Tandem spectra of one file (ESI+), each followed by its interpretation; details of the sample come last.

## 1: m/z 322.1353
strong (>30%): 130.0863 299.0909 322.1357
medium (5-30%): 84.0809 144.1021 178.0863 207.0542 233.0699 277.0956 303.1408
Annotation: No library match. No confident formula. Low-mass fragments fit 84.0809 C5H10N+. Possible markers: 84.0809 (lysine or pipecolate immonium). Eluted at 1.5 min.

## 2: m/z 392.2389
strong (>30%): 86.0965 [C5H12N+] 150.0914 [C9H12NO+] 243.1702 [C12H23N2O3+]
medium (5-30%): 116.0706 [C5H10NO2+] 141.1022 [C7H13N2O+] 149.0234 [C8H5O3+] 187.1077 [C8H15N2O3+] 309.1805 [C16H25N2O4+ (CH9NO3 lost)] 343.1655 344.1687
Annotation: Best ion formula, uncertain: C17H34N3O7+. Another ion of the same compound would help confirm this. Eluted at 1.5 min.

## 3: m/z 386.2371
strong (>30%): 70.0654 86.0965 89.0597 [C4H9O2+] 103.0390 [C4H7O3+] 103.1230 116.0707 133.0859 144.1020 243.1705
medium (5-30%): 341.1810 [C14H29O9+ (C2H7N lost)]
Annotation: Best ion formula, uncertain: C16H36NO9+. This scan alone may not settle the call. Eluted at 1.5 min.

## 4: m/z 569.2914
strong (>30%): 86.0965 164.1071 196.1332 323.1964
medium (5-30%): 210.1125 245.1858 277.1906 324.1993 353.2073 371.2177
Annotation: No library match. No confident formula. Mass differences fit C12H20O10 to 245.1858. Low-mass fragments fit 164.1071 C10H14NO+, 86.0965 C5H12N+. Possible markers: 86.0965 (leucine or isoleucine immonium). Eluted at 1.5 min.

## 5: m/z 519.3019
strong (>30%): 84.0809 [C5H10N+] 116.0706 [C5H10NO2+] 129.1022 [C6H13N2O+] 195.1492 [C11H19N2O+] 207.1129 [C11H15N2O2+] 223.1443 [C12H19N2O2+] 255.1336 [C12H19N2O4+] 320.1959 435.2616 [C22H35N4O5+ (CH8O4 lost)]
medium (5-30%): 350.2079 [C20H30O5+•]
Annotation: Ion C23H43N4O9+, likely [M+H]+ of C23H42N4O9; structure open. Eluted at 1.5 min.

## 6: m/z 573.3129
strong (>30%): 213.1235 [C10H17N2O3+]
medium (5-30%): 70.0654 [C4H8N+] 116.0706 [C5H10NO2+] 198.1124 [C10H16NO3+] 216.1232 [C10H18NO4+] 279.1700 [C15H23N2O3+] 297.1802 [C15H25N2O4+] 307.1647 [C16H23N2O4+]
weak (<5%): 214.1267 249.1596
Annotation: Best ion formula, uncertain: C26H45N4O10+. Eluted at 1.6 min.

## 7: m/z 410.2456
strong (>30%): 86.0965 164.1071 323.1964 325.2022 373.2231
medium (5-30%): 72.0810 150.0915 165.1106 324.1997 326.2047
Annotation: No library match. Ranked ion formulas (unconfirmed): C22H37NO4P+, score 0.11. Low-mass fragments fit 164.1071 C10H14NO+, 150.0915 C9H12NO+, 86.0965 C5H12N+, 72.0810 C4H10N+. Possible markers: 86.0965 (leucine or isoleucine immonium). Eluted at 1.6 min.

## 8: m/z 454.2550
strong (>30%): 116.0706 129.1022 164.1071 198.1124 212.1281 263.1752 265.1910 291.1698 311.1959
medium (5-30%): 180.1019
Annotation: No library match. Ranked ion formulas (unconfirmed): C22H36N3O7+, score 0.74. Top candidate: [M+H]+ of C22H35N3O7. If C22H36N3O7+: fragment formulas: 311.1959 C16H27N2O4+, 291.1698 C16H23N2O3+, 265.1910 C15H25N2O2+, 263.1752 C15H23N2O2+, 212.1281 C11H18NO3+, 198.1124 C10H16NO3+, 180.1019 C10H14NO2+, 164.1071 C10H14NO+, 129.1022 C6H13N2O+, 116.0706 C5H10NO2+. Eluted at 1.6 min.

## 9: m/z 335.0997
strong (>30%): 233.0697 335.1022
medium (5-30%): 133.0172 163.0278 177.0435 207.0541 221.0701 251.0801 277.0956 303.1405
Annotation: Reads as metal adduct ion. Eluted at 1.6 min.

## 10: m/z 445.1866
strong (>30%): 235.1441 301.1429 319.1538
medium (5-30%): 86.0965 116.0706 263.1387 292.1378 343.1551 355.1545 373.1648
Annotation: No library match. No confident formula. Low-mass fragments fit 116.0706 C5H10NO2+, 86.0965 C5H12N+. Possible markers: 86.0965 (leucine or isoleucine immonium). Eluted at 1.6 min.

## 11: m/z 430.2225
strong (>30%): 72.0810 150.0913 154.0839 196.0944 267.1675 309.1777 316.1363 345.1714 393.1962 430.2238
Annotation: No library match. No confident formula. Low-mass fragments fit 150.0913 C9H12NO+, 72.0810 C4H10N+. Eluted at 1.6 min.

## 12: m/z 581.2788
strong (>30%): 419.2267 [C19H32N4NaO5+] 461.2365 581.2794 [precursor]
medium (5-30%): 86.0965 [C5H12N+] 116.0706 [C5H10NO2+] 138.0527 [C5H9NNaO2+] 228.0849 [C8H15NNaO5+] 235.1050 [C10H16N2NaO3+] 322.1739 [C14H25N3NaO4+] 364.1842 [C16H27N3NaO5+]
Annotation: Ion C25H42N4NaO10+, likely [M+Na]+ of C25H42N4O10; structure open. Eluted at 1.6 min.

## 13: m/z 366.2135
strong (>30%): 110.0713 [C5H8N3+] 223.1555 [C11H19N4O+] 251.1502 [C12H19N4O2+] 321.1216
medium (5-30%): 86.0965 [C5H12N+] 116.0705 [C5H10NO2+] 138.0661 [C6H8N3O+] 178.1339 [C10H16N3+] 206.1292 [C11H16N3O+] 366.2126 [precursor]
Annotation: Ion C17H28N5O4+, likely [M+H]+ of C17H27N5O4; structure open. Class: Carboxylic acids and derivatives. Eluted at 1.6 min.
Ranked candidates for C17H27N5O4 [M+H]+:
CCC(C)C(NC(=O)C(N)Cc1cnc[nH]1)C(=O)N1CCCC1C(=O)O 0.17
CC(C)CC(NC(=O)C(N)Cc1cnc[nH]1)C(=O)N1CCCC1C(=O)O 0.16
other 0.67

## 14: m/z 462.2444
strong (>30%): 116.0706 [C5H10NO2+] 188.0917 [C8H14NO4+] 235.1442 [C13H19N2O2+] 263.1388 283.1647 [C14H23N2O4+] 378.2025 [C19H28N3O5+ (CH8O4 lost)]
medium (5-30%): 99.0553 [C4H7N2O+] 212.1281 [C11H18NO3+] 265.1544 [C14H21N2O3+] 301.1750 [C14H25N2O5+]
Annotation: Ion C20H36N3O9+, likely [M+H]+ of C20H35N3O9; structure open. Eluted at 1.6 min.
Ranked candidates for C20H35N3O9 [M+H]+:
CC(C)CC(NC(=O)C(C)NCC(=O)C(O)C(O)C(O)CO)C(=O)N1CCCC1C(=O)O (in silico) 0.07
CCC(C)C(NC(=O)C(C)NCC(=O)C(O)C(O)C(O)CO)C(=O)N1CCCC1C(=O)O (in silico) 0.05
other 0.88

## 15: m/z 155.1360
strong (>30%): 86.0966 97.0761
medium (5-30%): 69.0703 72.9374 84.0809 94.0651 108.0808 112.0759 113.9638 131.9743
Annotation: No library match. No confident formula. Eluted at 1.7 min.

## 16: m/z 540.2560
strong (>30%): 116.0706 [C5H10NO2+] 150.0914 [C9H12NO+] 216.1233 [C10H18NO4+] 313.1544 [C18H21N2O3+] 341.1505 361.1765 [C19H25N2O5+] 456.2123 [C24H30N3O6+ (CH8O4 lost)]
medium (5-30%): 198.1123 [C10H16NO3+] 214.0864 [C13H12NO2+] 280.1174 [C14H18NO5+]
Annotation: Ion C25H38N3O10+, likely [M+H]+ of C25H37N3O10; structure open. Class: Carboxylic acids and derivatives. Eluted at 1.7 min.
Ranked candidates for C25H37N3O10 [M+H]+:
CC(C)C(NCC(=O)C(O)C(O)C(O)CO)C(=O)NC(Cc1ccc(O)cc1)C(=O)N1CCCC1C(=O)O (in silico) 0.11
CC(C)C(NC(=O)C(Cc1ccc(O)cc1)NCC(=O)C(O)C(O)C(O)CO)C(=O)N1CCCC1C(=O)O (in silico) 0.06
other 0.83

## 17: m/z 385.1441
strong (>30%): 144.1020 [C7H14NO2+] 385.1448 [precursor]
medium (5-30%): 70.0654 [C4H8N+] 86.0965 [C5H12N+] 116.0706 [C5H10NO2+] 173.0922 [C7H13N2O3+] 243.1702
weak (<5%): 72.0811 [C4H10N+] 103.0390 [C4H7O3+] 128.1070 [C7H14NO+]
Annotation: Best ion formula, uncertain: C17H25N2O6S+. This scan alone may not settle the call. Eluted at 1.7 min.

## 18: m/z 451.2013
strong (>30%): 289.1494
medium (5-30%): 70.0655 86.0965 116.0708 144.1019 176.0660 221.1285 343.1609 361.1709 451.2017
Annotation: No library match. No confident formula. Mass differences fit C6H10O5 to 289.1494. Low-mass fragments fit 144.1019 C7H14NO2+, 116.0708 C5H10NO2+, 86.0965 C5H12N+, 70.0655 C4H8N+. Possible markers: 86.0965 (leucine or isoleucine immonium). Eluted at 1.7 min.

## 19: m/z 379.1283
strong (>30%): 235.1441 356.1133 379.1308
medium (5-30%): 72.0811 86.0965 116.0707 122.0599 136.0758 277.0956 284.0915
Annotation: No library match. No confident formula. Low-mass fragments fit 136.0758 C8H10NO+, 122.0599 C7H8NO+, 116.0707 C5H10NO2+, 86.0965 C5H12N+, 72.0811 C4H10N+. Possible markers: 136.0758 (tyrosine immonium), 86.0965 (leucine or isoleucine immonium). Eluted at 1.7 min.

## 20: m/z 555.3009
strong (>30%): 213.1235 [C10H17N2O3+]
medium (5-30%): 70.0654 [C4H8N+] 116.0706 [C5H10NO2+] 198.1123 [C10H16NO3+] 216.1231 [C10H18NO4+] 249.1598 [C14H21N2O2+] 279.1700 [C15H23N2O3+] 297.1803 [C15H25N2O4+]
weak (<5%): 180.1019 [C10H14NO2+] 307.1647 [C16H23N2O4+]
Annotation: Best ion formula, uncertain: C26H43N4O9+. Eluted at 1.7 min.

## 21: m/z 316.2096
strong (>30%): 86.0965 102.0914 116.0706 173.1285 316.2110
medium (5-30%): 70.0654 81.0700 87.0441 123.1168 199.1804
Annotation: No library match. No confident formula. Low-mass fragments fit 123.1168 C9H15+, 116.0706 C5H10NO2+, 102.0914 C5H12NO+, 87.0441 C4H7O2+, 86.0965 C5H12N+, 81.0700 C6H9+, 70.0654 C4H8N+. Possible markers: 86.0965 (leucine or isoleucine immonium). Eluted at 1.7 min.

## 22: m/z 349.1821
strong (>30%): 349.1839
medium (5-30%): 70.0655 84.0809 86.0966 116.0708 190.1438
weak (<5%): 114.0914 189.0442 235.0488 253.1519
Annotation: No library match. No confident formula. Low-mass fragments fit 116.0708 C5H10NO2+, 114.0914 C6H12NO+, 86.0966 C5H12N+, 84.0809 C5H10N+, 70.0655 C4H8N+. Possible markers: 86.0966 (leucine or isoleucine immonium), 84.0809 (lysine or pipecolate immonium), 70.0655 (proline immonium). Eluted at 1.8 min.

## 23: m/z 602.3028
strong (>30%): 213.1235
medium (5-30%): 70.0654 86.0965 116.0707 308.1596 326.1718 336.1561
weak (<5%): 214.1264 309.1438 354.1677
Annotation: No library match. No confident formula. Low-mass fragments fit 116.0707 C5H10NO2+, 86.0965 C5H12N+, 70.0654 C4H8N+. Possible markers: 86.0965 (leucine or isoleucine immonium), 70.0654 (proline immonium). Eluted at 1.8 min.

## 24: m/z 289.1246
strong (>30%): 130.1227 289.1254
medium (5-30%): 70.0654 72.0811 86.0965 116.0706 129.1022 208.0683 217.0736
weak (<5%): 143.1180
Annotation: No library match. No confident formula. Low-mass fragments fit 86.0965 C5H12N+, 72.0811 C4H10N+, 70.0654 C4H8N+. Possible markers: 86.0965 (leucine or isoleucine immonium), 70.0654 (proline immonium). Eluted at 1.8 min.

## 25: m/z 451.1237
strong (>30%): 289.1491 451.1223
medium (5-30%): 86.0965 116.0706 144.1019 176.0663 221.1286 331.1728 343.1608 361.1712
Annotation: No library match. No confident formula. Low-mass fragments fit 144.1019 C7H14NO2+, 116.0706 C5H10NO2+, 86.0965 C5H12N+. Possible markers: 86.0965 (leucine or isoleucine immonium). Eluted at 1.8 min.

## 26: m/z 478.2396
strong (>30%): 116.0706 [C5H10NO2+] 251.1388 [C13H19N2O3+] 279.1335 299.1595 [C14H23N2O5+] 317.1703 [C14H25N2O6+] 394.1966 [C19H28N3O6+ (CH8O4 lost)]
medium (5-30%): 86.0965 [C5H12N+] 204.0867 [C8H14NO5+] 281.1491 [C14H21N2O4+] 345.1657 [C15H25N2O7+]
Annotation: Ion C20H36N3O10+, likely [M+H]+ of C20H35N3O10; structure open. Eluted at 1.8 min.
Ranked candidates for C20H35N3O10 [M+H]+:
CC(C)CC(NC(=O)C(CO)NCC(=O)C(O)C(O)C(O)CO)C(=O)N1CCCC1C(=O)O (in silico) 0.07
CCC(C)C(NC(=O)C(CO)NCC(=O)C(O)C(O)C(O)CO)C(=O)N1CCCC1C(=O)O (in silico) 0.03
other 0.90

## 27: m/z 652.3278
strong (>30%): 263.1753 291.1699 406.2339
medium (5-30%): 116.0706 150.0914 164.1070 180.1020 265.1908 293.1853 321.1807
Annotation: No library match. No confident formula. Low-mass fragments fit 164.1070 C10H14NO+, 150.0914 C9H12NO+, 116.0706 C5H10NO2+. Eluted at 1.9 min.

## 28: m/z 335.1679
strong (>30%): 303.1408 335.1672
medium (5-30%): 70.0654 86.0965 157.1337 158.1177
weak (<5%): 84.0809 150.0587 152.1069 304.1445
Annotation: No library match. No confident formula. Mass differences fit CH4O to 303.1408. Low-mass fragments fit 158.1177 C8H16NO2+, 157.1337 C8H17N2O+, 152.1069 C9H14NO+, 86.0965 C5H12N+, 84.0809 C5H10N+, 70.0654 C4H8N+. Possible markers: 86.0965 (leucine or isoleucine immonium). Eluted at 1.9 min.

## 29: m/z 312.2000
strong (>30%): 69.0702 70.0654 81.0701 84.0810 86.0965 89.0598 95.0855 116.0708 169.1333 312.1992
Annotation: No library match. No confident formula. Low-mass fragments fit 116.0708 C5H10NO2+, 95.0855 C7H11+, 89.0598 C4H9O2+, 86.0965 C5H12N+, 84.0810 C5H10N+, 81.0701 C6H9+, 70.0654 C4H8N+, 69.0702 C5H9+. Possible markers: 89.0598 (polyethylene glycol unit), 86.0965 (leucine or isoleucine immonium), 84.0810 (lysine or pipecolate immonium). Eluted at 1.9 min.

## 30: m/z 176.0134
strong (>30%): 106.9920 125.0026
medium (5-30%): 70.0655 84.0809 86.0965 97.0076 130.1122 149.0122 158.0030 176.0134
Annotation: Reads as calcium adduct ion (CaC6H6N3O+). Eluted at 1.9 min.

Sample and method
Organism: Homo sapiens
MS platform: Q Exactive
Study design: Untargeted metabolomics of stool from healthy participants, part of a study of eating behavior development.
Method: C18 RP-UHPLC, Q Exactive, positive mode
Clinical group: healthy
Extract: ethanol-water (9:1)
Material: stool
Study: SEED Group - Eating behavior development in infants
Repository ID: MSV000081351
